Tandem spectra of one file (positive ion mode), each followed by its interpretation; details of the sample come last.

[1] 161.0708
60.0822 11.81 / 65.0368 6.03 = C5H5+ loss of C4H4N2O / 66.0396 15.15 / 67.0398 10.21 / 70.0281 4.99 = C3H4NO+ loss of C6H5N / 79.0533 6.49 = C6H7+ loss of C3H2N2O / 86.0305 4.16 / 91.0550 4.14 = C7H7+ loss of C2H2N2O / 92.0497 100.00 = C6H6N+ loss of C3H3NO / 93.0410 5.94 / 93.0544 13.61 / 102.0897 11.99 / 103.0382 4.53 / 106.0614 4.00 / 116.9685 3.81 / 118.0275 17.61 = C7H4NO+ loss of C2H5N / 118.0635 4.58 = C8H8N+ loss of HNCO / 118.0812 3.18 / 119.0602 5.07 = C7H7N2+ loss of C2H2O / 120.0334 4.12 / 120.0773 3.55 / 121.0656 9.61 = C8H9O+ loss of CN2 / 132.0694 11.05 / 133.0760 96.04 = C8H9N2+ loss of CO / 134.0796 25.20 / 146.0440 10.35 / 149.0742 5.09 / 161.0697 98.78 = C9H9N2O+ (precursor)
-> Ion C9H9N2O+, likely [M+H]+ of C9H8N2O; structure open. This scan alone may not settle the call. Estimated probability 0.86. Observed at 49 s.
Chance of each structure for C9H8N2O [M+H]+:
  5-methyl-1H-1,6-naphthyridin-2-one, Cc1nccc2[nH]c(=O)ccc12, p=20%
  3-methyl-1H-quinoxalin-2-one, Cc1nc2ccccc2[nH]c1=O, p=8%
  none of these, p=72%

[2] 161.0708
52.0266 10.02 / 56.9663 11.42 / 58.0658 18.96 / 59.0720 35.45 / 60.0796 11.73 / 61.0283 23.02 / 61.0739 13.75 / 65.0396 100.00 = C5H5+ loss of C4H4N2O / 67.0404 33.76 / 68.0519 28.49 / 77.0371 25.63 = C6H5+ loss of C3H4N2O / 79.0282 17.54 = C4H3N2+ loss of C5H6O / 79.0543 12.72 = C6H7+ loss of C3H2N2O / 89.0367 12.77 = C7H5+ loss of C2H4N2O / 90.0361 9.91 / 91.0514 12.51 / 92.0489 34.99 = C6H6N+ loss of C3H3NO / 93.0543 9.77 / 94.0406 8.03 / 96.0674 11.56 / 116.0476 29.08 = C8H6N+ loss of CH3NO / 118.0289 17.04 = C7H4NO+ loss of C2H5N / 118.0478 8.91 / 119.0737 11.16 / 122.0547 13.39 / 131.0649 18.63 / 132.0663 11.29 / 133.0758 17.64 = C8H9N2+ loss of CO
-> Ion C9H9N2O+, likely [M+H]+ of C9H8N2O; structure open. Estimated probability 0.82. Observed at 49 s.

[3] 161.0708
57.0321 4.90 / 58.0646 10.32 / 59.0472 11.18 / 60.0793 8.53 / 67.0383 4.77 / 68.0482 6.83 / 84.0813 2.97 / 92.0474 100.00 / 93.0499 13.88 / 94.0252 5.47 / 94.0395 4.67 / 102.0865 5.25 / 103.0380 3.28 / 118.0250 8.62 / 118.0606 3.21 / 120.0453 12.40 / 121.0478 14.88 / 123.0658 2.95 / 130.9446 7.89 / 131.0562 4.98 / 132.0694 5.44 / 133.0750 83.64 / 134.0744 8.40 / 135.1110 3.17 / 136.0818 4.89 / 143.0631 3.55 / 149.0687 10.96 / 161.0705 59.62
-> Ion formula probably C9H9N2O+. Observed at 50 s.

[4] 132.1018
51.0219 15.72 = C4H3+ loss of C2H11NO2 / 52.0288 12.51 / 53.0386 11.47 = C4H5+ loss of C2H9NO2 / 54.0310 3.12 / 55.9317 3.81 / 58.0641 100.00 = C3H8N+ loss of C3H6O2 / 59.0651 3.71 / 60.0780 6.87 / 63.0203 4.01 / 64.0262 2.72 / 65.0378 6.74 = C5H5+ loss of CH9NO2 / 66.0325 22.06 = C4H4N+ loss of C2H10O2 / 67.0424 7.21 / 68.0493 11.48 = C4H6N+ loss of C2H8O2 / 74.9177 3.49 / 76.0308 2.65 / 77.0373 19.29 / 78.0334 3.12 / 79.0486 9.16 / 80.0483 5.69 = C5H6N+ loss of CH8O2 / 89.0384 16.71 / 90.0493 4.04 / 92.0472 3.48 / 93.0422 3.86 / 104.0471 17.09 / 105.0562 12.78 / 117.0417 3.18 / 118.0449 3.42
-> Ion C6H14NO2+, likely [M+H]+ of C6H13NO2; structure open. Estimated probability 0.90. Observed at 50 s.

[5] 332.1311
57.0713 15.09 = C4H9+ / 82.9451 2.31 / 98.0306 12.32 / 110.0582 4.93 / 143.1138 11.71 / 146.0238 14.01 / 169.0444 13.38 / 186.0733 19.57 / 194.0970 10.50 / 201.1394 16.94 / 223.1144 5.71 = C8H16N4NaO2+ / 231.0752 2.17 / 240.1014 10.83 / 245.9568 6.90 / 258.0929 13.99 = C10H13N5NaO2+ loss of C3H6O2 / 284.9897 6.27 / 332.1342 100.00 = C13H19N5NaO4+ (precursor)
-> Ion C13H19N5NaO4+, likely [M+Na]+ of C13H19N5O4; structure open. Another ion of the same compound would help confirm this. Estimated probability 0.76. Observed at 54 s.

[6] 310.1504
69.0312 4.08 / 104.9390 3.35 / 164.0920 69.63 = C7H10N5+ / 165.0957 9.83 / 199.1480 5.88 / 310.1510 100.00 = C13H20N5O4+ (precursor)
-> Ion formula probably C13H20N5O4+. This scan alone may not settle the call. Estimated probability 0.81. Observed at 55 s.

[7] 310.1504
69.0347 3.38 / 71.0141 13.76 = C3H3O2+ / 97.0253 3.92 / 112.0737 6.33 / 122.0594 2.82 / 123.0618 4.14 / 137.0804 3.58 / 149.0676 2.33 / 162.0744 5.36 / 164.0924 100.00 = C7H10N5+ / 165.0928 17.18 / 204.0847 1.86 / 206.0196 3.28
-> Ion formula probably C13H20N5O4+. This scan alone may not settle the call. Estimated probability 0.79. Observed at 55 s.

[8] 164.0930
54.0481 18.65 / 55.0551 73.19 = C4H7+ / 65.0384 42.70 / 66.0232 26.15 / 66.0466 41.67 / 68.9967 17.80 / 80.0361 81.05 / 82.0405 20.89 / 92.0229 32.74 = C4H2N3+ loss of C3H8N2 / 93.0330 99.71 / 94.0466 28.56 / 96.0057 44.38 / 107.0325 34.18 / 107.0716 16.26 / 108.0455 19.62 / 119.0305 12.93 / 120.0419 68.90 / 121.0474 100.00 / 121.8760 4.80 / 122.0561 17.07 / 124.0733 53.91 / 148.0602 33.72 = C6H6N5+ loss of CH4
-> The ion is C7H10N5+. Estimated probability 0.94. Observed at 57 s.

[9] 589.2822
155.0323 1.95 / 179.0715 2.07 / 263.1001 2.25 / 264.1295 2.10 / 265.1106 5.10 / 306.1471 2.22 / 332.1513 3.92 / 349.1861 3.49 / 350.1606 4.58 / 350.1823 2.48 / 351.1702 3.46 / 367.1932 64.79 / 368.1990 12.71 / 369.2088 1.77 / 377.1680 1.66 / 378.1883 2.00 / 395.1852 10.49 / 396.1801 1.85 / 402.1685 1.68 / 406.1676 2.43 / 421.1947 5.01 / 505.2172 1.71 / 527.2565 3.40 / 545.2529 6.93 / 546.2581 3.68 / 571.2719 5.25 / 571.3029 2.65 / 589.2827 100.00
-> Formula candidates: C29H41N4O9+ 0.18. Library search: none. Observed at 59 s.

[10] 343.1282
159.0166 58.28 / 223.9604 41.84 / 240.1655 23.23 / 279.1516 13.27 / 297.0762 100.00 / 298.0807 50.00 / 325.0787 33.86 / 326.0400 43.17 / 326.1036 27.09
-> Precursor loses NH3 to 326.1036. Formula candidates: C18H19N2O5+ 0.85. Top candidate: [M+H]+ of C18H18N2O5. Assuming C18H19N2O5+: fragments: 326.1036 C18H16NO5+, 297.0762 C17H13O5+. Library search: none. Observed at 63 s.

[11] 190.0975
55.0429 5.35 / 57.0725 8.64 / 67.0391 4.63 / 92.0502 6.56 = C6H6N+ loss of C4H6N2O / 96.0492 5.97 / 109.0394 3.11 / 120.0684 3.43 / 129.0428 3.23 / 131.0628 11.91 / 132.0705 6.62 / 135.0539 2.20 / 135.0900 2.37 / 145.0817 2.72 / 146.0081 2.09 / 147.0798 5.44 / 148.0629 31.86 / 149.0720 10.93 = C8H9N2O+ loss of C2H3N / 150.0682 6.98 / 158.0751 3.10 / 159.0533 4.54 = C9H7N2O+ loss of CH5N / 163.0885 21.18 / 164.0887 4.81 / 173.0749 7.28 / 175.0744 100.00 / 176.0788 9.04 / 176.1044 4.35 / 190.1000 49.00
-> Ion formula probably C10H12N3O+. Estimated probability 0.60. Observed at 66 s.
Chance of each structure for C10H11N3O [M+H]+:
  Tambjamine A, COc1cc(-c2ccc[nH]2)[nH]c1C=N, p=14%
  none of these, p=86%

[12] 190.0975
60.0800 1.34 / 68.0478 7.68 = C4H6N+ / 85.0271 3.31 / 92.0496 3.45 / 98.0570 6.95 / 118.0638 2.78 / 119.0606 2.82 / 121.0306 6.52 / 130.0803 4.05 / 131.0613 19.03 = C8H7N2+ loss of C2H5NO / 132.0587 11.20 / 135.0943 7.28 / 146.0603 6.93 = C9H8NO+ loss of CH4N2 / 146.1045 5.71 / 147.8177 4.06 / 148.0461 4.76 / 148.0635 34.38 / 148.9070 4.24 / 158.0531 2.44 / 159.0713 8.17 / 163.0878 10.31 / 164.0959 5.44 / 175.0739 100.00 / 175.9944 3.28 / 176.0733 24.10 / 178.0706 2.69 / 190.0965 67.48 = C10H12N3O+ (precursor)
-> Ion formula probably C10H12N3O+. Estimated probability 0.57. Observed at 67 s.

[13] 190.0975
54.0332 30.57 = C3H4N+ / 56.0356 26.46 / 57.0431 18.91 = C2H5N2+ / 60.0457 32.35 = C2H6NO+ / 65.0393 54.20 = C5H5+ / 68.0468 25.66 / 85.0308 26.88 / 91.0407 30.91 / 91.0539 15.49 = C7H7+ loss of C3H5N3O / 92.0485 92.09 = C6H6N+ loss of C4H6N2O / 93.0560 37.99 / 95.0355 24.13 / 96.0368 27.00 / 104.0499 64.01 = C7H6N+ loss of C3H6N2O / 105.0318 21.30 / 105.0562 23.49 / 106.0525 25.78 / 108.0689 20.03 / 118.0264 21.63 / 119.0608 100.00 = C7H7N2+ loss of C3H5NO / 120.0477 22.22 / 120.0657 39.53 / 132.0685 24.21 / 146.0819 32.93 / 147.0752 15.66 / 148.0661 37.50 / 159.0535 24.89 = C9H7N2O+ loss of CH5N / 175.0771 37.28
-> Ion formula probably C10H12N3O+. Estimated probability 0.57. Observed at 67 s.
Chance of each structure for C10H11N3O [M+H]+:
  Tambjamine A, COc1cc(-c2ccc[nH]2)[nH]c1C=N, p=38%
  none of these, p=62%

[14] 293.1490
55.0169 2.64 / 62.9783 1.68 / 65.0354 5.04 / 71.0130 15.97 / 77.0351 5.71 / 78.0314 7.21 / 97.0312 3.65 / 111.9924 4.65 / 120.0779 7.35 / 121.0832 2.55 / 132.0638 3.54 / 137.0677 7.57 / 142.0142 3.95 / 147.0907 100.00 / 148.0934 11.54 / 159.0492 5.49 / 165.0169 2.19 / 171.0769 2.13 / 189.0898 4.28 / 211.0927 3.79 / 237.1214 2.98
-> Precursor loses C6H10O4 to 147.0907. Fragments with one fitting formula: 71.0130 C3H3O2+. Formula: undetermined. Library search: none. Observed at 69 s.

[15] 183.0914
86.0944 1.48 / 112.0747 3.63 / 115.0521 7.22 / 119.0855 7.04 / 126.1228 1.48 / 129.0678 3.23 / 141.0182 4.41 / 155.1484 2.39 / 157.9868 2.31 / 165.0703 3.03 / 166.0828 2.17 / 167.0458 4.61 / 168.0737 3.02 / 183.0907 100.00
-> Ion formula probably C12H11N2+. Observed at 69 s.

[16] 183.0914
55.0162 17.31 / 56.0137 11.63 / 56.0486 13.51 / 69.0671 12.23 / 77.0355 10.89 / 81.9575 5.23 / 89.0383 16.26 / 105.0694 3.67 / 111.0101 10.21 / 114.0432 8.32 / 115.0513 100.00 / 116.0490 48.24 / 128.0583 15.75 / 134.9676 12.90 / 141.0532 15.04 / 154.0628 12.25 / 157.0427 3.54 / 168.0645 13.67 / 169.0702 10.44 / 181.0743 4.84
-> Ion C12H11N2+, likely [M+H]+ of C12H10N2; structure open. Some main peaks are unassigned, so the spectrum may be mixed. Observed at 69 s.

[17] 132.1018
51.0213 1.96 = C4H3+ loss of C2H11NO2 / 58.0646 5.77 = C3H8N+ loss of C3H6O2 / 60.0816 7.97 = C3H10N+ loss of C3H4O2 / 65.0380 4.06 = C5H5+ loss of CH9NO2 / 73.0295 9.76 = C3H5O2+ loss of C3H9N / 77.0360 1.47 / 78.9811 0.61 / 79.0528 2.05 = C6H7+ loss of 2 H2O + NH3 / 80.0460 1.57 / 81.0441 1.11 / 84.9595 1.11 / 86.0951 2.82 = C5H12N+ loss of CH2O2 / 91.0552 3.41 / 92.0249 1.46 / 93.0678 1.66 / 102.0612 0.88 / 105.0449 1.51 / 105.0716 3.76 / 105.9521 0.60 / 106.0706 1.30 / 107.0498 4.79 / 108.0430 2.04 / 117.0692 2.65 / 118.0759 2.24 / 132.1021 100.00 = C6H14NO2+ (precursor)
-> Ion C6H14NO2+, likely [M+H]+ of C6H13NO2; structure open. Estimated probability 0.85. Observed at 70 s.

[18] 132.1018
51.0225 4.63 = C4H3+ loss of C2H11NO2 / 52.0329 4.18 / 56.9640 5.47 / 58.0645 100.00 = C3H8N+ loss of C3H6O2 / 59.0712 17.69 / 60.0796 4.77 = C3H10N+ loss of C3H4O2 / 63.0267 1.31 / 64.0314 3.18 / 65.0389 6.80 = C5H5+ loss of CH9NO2 / 68.0107 4.73 / 77.0390 10.75 / 78.0443 4.02 / 80.0514 2.93 / 86.0069 3.37 / 89.0359 3.16 / 90.0461 4.23 / 91.0517 10.04 / 92.9011 1.32 / 102.0349 4.86 / 102.9496 1.23 / 103.0497 2.81 / 104.0481 4.87 / 115.0509 6.76
-> Ion C6H14NO2+, likely [M+H]+ of C6H13NO2; structure open. This scan alone may not settle the call. Estimated probability 0.82. Observed at 70 s.

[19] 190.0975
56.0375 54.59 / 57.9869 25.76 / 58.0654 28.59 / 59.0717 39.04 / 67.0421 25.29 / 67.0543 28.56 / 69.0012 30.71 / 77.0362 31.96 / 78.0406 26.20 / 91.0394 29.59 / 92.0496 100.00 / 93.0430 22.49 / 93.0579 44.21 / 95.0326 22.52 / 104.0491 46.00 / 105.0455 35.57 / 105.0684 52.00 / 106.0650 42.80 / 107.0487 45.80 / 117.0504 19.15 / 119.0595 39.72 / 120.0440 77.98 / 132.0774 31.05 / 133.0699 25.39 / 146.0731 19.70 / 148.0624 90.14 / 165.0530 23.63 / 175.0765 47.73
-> Fragments with one fitting formula: 106.0650 C7H8N+, 92.0496 C6H6N+, 67.0543 C5H7+, 58.0654 C3H8N+. Formula candidates: C10H12N3O+ 0.31. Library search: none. Observed at 71 s.

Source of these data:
Source: Antarctic bacteria
Acquired on: Agilent QTOF
Treatment: untreated control
Medium: ISP4
Data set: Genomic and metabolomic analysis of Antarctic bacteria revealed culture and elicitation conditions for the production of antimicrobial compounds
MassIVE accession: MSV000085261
